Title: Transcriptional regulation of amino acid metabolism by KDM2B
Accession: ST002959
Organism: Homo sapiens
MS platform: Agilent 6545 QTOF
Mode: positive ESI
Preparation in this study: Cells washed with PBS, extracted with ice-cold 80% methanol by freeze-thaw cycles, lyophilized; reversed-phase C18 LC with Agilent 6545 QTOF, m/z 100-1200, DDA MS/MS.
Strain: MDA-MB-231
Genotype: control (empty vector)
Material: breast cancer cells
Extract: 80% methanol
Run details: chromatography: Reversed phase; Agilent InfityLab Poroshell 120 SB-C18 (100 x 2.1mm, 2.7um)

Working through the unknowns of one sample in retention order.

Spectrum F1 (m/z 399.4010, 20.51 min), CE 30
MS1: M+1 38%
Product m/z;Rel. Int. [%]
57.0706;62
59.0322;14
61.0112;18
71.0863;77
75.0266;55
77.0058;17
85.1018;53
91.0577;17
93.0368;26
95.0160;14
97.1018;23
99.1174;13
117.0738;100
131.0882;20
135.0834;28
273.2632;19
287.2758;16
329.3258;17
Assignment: By mass alone: 99.1174 C7H15+, 97.1018 C7H13+, 85.1018 C6H13+, 71.0863 C5H11+, 57.0706 C4H9+. No formula scored well. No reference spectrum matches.

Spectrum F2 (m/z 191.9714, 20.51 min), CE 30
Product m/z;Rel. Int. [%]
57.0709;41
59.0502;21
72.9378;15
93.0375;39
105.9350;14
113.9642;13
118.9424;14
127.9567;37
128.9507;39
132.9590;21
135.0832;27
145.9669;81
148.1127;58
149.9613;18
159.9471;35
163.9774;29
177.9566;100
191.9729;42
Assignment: Reads as inorganic or metal-containing ion. (p = 0.80)

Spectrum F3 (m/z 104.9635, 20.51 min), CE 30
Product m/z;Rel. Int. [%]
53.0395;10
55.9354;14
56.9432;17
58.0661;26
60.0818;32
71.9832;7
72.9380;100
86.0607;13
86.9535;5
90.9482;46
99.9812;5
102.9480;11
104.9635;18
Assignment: Reads as iron adduct ion (FeCH5O2+). (p = 0.97)

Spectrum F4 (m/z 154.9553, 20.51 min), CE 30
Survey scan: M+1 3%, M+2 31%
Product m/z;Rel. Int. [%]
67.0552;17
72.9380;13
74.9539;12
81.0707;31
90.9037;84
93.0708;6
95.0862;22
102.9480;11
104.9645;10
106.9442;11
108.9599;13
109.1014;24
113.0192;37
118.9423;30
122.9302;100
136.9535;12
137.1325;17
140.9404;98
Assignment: Mass differences fit CH4O to 122.9302. No formula scored well. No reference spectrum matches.

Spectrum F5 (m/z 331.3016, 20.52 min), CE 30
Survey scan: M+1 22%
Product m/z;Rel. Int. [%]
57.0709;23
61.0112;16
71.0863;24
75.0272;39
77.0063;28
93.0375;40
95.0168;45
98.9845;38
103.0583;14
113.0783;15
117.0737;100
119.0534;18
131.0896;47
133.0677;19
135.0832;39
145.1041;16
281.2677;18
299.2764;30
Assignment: Mass differences fit CH4O to 299.2764. By mass alone: 71.0863 C5H11+. No formula scored well. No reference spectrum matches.

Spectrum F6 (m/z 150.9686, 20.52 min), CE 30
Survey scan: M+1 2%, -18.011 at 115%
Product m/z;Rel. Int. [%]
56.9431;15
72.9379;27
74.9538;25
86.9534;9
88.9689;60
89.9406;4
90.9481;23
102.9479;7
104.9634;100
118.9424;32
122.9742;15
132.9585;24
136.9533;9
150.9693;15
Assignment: Reads as inorganic or metal-containing ion. (p = 0.80)

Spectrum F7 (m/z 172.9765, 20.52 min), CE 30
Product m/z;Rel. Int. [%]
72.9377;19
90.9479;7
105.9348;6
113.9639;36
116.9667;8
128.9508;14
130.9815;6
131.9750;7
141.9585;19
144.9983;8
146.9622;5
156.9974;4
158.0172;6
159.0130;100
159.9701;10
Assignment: Reads as inorganic or metal-containing ion. (p = 0.80)

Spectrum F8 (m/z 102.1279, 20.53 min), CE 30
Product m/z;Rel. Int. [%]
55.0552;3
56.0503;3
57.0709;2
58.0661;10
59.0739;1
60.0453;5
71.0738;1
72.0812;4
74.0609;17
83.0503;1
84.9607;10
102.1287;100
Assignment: The ion is C6H16N+. A better scan would help confirm this.

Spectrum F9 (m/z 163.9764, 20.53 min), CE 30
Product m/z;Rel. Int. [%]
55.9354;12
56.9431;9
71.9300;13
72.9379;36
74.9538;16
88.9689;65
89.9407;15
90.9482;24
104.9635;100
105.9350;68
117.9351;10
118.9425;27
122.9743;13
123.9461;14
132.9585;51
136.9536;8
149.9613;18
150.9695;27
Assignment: Reads as inorganic or metal-containing ion. (p = 0.80)

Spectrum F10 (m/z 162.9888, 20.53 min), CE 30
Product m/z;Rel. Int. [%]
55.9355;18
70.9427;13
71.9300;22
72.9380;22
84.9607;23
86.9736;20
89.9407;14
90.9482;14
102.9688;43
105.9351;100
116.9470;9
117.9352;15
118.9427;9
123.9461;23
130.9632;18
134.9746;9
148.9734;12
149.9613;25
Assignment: Reads as inorganic or metal-containing ion. (p = 0.80)

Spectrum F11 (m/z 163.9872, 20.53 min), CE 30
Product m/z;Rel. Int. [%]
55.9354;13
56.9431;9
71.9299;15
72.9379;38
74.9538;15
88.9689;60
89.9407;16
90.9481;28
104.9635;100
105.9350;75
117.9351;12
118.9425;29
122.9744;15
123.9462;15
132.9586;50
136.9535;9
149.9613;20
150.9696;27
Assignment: Reads as inorganic or metal-containing ion. (p = 0.80)

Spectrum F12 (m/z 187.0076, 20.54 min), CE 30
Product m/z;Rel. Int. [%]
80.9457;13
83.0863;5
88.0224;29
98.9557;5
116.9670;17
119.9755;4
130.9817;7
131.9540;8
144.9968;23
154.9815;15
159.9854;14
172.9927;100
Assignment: Mass differences fit CH4O to 154.9815, C2H2O to 144.9968. No formula scored well. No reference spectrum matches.

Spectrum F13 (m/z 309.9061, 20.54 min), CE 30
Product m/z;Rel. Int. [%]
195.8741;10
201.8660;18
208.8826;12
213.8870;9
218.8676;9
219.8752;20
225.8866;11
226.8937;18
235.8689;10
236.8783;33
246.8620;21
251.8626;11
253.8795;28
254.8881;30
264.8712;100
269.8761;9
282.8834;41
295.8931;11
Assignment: Reads as inorganic or metal-containing ion. (p = 0.80)

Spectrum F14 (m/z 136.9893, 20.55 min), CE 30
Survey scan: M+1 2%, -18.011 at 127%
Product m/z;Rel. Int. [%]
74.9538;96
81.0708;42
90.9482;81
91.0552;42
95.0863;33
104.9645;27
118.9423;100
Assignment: Reads as inorganic or metal-containing ion. (p = 0.80)

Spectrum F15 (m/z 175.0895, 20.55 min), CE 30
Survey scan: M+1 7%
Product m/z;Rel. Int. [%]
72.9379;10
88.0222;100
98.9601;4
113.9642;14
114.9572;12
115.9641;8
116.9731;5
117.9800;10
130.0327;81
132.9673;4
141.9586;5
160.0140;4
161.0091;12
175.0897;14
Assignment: Likely formula C7H14N2OS ([M+H]+, ion C7H15N2OS+). (p = 0.87).
Ranked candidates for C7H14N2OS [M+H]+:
  N,N-dimethylmorpholine-4-carbothioamide, CN(C)C(=S)N1CCOCC1, p=35%
  something else, p=65%
Assigned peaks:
  175.0897: precursor
  130.0327: C5H8NOS+ (C2H7N lost)
  88.0222: C3H6NS+ (C4H9NO lost)

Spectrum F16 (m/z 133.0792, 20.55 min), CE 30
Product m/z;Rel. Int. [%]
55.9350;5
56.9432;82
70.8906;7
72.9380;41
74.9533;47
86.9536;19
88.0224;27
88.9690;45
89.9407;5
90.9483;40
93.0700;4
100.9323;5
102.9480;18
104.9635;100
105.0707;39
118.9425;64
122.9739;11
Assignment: Ion formula probably C5H13N2S+. Much of the strong signal is not assigned to this ion. The spectrum may be mixed.

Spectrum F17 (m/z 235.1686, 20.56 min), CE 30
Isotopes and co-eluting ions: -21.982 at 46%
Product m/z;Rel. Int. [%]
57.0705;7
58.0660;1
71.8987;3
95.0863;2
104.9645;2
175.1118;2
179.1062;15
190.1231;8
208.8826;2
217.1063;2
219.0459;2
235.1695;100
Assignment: Ion formula probably C15H23O2+.

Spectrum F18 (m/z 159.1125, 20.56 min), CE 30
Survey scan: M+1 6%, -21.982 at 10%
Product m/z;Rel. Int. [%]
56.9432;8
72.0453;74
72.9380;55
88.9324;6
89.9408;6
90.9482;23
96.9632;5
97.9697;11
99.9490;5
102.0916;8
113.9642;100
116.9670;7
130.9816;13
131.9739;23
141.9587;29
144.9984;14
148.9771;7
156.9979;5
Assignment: Likely formula C7H14N2O2 ([M+H]+, ion C7H15N2O2+). Much of the strong signal is not assigned to this ion.

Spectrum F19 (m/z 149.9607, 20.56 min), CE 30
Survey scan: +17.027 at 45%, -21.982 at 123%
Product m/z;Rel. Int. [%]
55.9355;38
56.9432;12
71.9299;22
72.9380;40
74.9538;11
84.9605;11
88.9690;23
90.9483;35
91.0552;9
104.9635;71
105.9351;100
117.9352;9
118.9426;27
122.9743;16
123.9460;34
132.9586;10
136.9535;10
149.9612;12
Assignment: Reads as inorganic or metal-containing ion. (p = 0.80)

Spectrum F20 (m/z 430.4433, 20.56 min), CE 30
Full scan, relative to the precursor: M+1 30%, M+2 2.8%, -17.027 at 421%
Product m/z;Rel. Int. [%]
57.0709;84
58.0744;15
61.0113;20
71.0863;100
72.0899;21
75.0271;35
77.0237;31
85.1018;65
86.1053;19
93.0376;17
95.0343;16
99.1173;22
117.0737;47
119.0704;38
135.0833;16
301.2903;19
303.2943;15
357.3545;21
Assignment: By mass alone: 119.0704 C5H11O3+, 99.1173 C7H15+, 85.1018 C6H13+, 77.0237 C2H5O3+, 71.0863 C5H11+. No formula scored well. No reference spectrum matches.

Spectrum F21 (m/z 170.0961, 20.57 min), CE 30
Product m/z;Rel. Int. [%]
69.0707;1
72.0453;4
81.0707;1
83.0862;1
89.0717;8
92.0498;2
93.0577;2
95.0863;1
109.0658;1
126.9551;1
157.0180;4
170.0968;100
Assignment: The ion is C12H12N+.

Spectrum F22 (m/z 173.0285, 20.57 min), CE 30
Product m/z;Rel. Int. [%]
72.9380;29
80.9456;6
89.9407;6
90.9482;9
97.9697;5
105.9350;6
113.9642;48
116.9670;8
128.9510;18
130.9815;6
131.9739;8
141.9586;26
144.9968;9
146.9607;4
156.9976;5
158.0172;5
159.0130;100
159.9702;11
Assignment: Reads as inorganic or metal-containing ion. (p = 0.80)

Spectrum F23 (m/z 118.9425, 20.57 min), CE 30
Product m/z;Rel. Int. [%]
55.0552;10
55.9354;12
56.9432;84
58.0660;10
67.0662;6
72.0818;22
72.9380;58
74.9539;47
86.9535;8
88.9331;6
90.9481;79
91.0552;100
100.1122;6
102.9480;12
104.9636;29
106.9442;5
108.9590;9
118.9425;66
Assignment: Reads as iron adduct ion (FeCH3O3+). (p = 0.97)

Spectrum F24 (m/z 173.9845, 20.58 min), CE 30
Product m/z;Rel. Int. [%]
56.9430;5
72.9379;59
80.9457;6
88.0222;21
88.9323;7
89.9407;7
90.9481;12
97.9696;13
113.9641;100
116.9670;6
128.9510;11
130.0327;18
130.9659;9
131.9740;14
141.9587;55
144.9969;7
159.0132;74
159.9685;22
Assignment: Reads as inorganic or metal-containing ion. (p = 0.80)

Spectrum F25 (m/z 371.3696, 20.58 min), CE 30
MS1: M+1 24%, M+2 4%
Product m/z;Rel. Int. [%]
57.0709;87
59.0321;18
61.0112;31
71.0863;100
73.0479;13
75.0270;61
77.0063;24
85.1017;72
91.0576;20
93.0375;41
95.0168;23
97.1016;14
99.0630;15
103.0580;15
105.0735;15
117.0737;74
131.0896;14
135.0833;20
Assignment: By mass alone: 97.1016 C7H13+, 85.1017 C6H13+, 71.0863 C5H11+. No formula scored well. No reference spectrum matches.
